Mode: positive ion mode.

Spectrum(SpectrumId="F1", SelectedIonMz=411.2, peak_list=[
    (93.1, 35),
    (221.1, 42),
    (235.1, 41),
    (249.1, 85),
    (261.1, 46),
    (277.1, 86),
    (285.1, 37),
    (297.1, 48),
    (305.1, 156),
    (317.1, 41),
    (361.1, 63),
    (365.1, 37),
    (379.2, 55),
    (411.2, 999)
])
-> Ion C22H28NaO6+, likely [M+Na]+ of C22H28O6; structure open. This scan alone may not settle the call. Retention time: 3.9 min.
Structure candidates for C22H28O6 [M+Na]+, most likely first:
  COc1c(C)c2c(c(O)c1CC=C(C)CCC=C(C)CCC(=O)O)C(=O)OC2 (0.30)
  CCC1(CC(=O)O)CCCCC1=CCc1c(O)c2c(c(C)c1OC)COC2=O (0.03)
  other (0.67)

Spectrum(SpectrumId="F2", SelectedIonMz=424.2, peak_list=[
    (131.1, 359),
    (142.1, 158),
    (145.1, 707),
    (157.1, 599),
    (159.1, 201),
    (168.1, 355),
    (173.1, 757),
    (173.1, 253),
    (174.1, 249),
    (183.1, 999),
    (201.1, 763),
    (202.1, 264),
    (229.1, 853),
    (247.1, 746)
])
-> Ion C22H34NO7+, likely [M+NH4]+ of C22H30O7; structure open. Likely class: Prenol lipids. Retention time: 3.2 min.
Structure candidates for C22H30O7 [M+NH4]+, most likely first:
  Isomontanolide, CC=C(C)C(=O)OC1CC(C)(O)C2CC=C(C)C2C2OC(=O)C(C)(OC(C)=O)C12 (0.38)
  CC=C(C)C(=O)OC1CC(C)(OC(C)=O)C2C=CC(C)(O)C2C2OC(=O)C(C)C12 (0.06)
  C=C1CCC2C(OC(=O)C2(C)OC(=O)C(C)=CC)C2C1CC(OC(C)=O)C2(C)O (0.05)
  C=C1C(=O)OC2CC(C)C3C(OC(C)=O)CC(O)C3(C)C(OC(=O)C(C)=CC)C12 (0.03)
  other (0.48)

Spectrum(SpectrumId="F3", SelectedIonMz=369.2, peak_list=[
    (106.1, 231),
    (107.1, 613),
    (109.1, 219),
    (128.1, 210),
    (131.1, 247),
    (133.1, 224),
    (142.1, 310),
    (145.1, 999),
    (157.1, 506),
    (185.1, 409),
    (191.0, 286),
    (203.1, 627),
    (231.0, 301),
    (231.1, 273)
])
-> Tentative composition C20H33O6+. Retention time: 3.2 min.

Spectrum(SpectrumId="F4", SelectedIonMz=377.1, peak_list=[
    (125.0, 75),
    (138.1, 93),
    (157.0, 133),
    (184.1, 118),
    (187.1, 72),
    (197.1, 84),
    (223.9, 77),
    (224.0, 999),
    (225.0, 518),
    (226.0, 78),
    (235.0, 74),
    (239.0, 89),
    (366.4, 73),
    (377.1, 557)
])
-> Tentative composition C21H22NaO5+. Retention time: 3.5 min.

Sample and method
Acquired on: Maxis II HD Bruker q-TOF
Preparation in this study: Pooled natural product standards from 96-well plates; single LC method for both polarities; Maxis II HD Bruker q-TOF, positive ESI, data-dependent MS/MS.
Run type: standard
Project: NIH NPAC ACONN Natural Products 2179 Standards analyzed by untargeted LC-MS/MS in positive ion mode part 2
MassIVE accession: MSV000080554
